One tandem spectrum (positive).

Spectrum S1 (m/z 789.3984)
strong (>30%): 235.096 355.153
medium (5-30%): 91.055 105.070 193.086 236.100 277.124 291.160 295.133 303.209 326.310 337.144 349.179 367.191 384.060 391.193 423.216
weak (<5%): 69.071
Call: Fragments with one fitting formula: 105.070 C8H9+, 91.055 C7H7+. It comes off at 7.2 min.

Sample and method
Organism or sample type: Secamone ligustrifolia
Instrument: Q Exactive
Preparation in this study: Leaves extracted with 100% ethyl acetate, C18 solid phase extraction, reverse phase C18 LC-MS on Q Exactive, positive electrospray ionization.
Extract: ethyl acetate (100%)
Material: leaves
Method: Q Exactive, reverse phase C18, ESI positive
Title: sdiv ecometabolomics toydataset
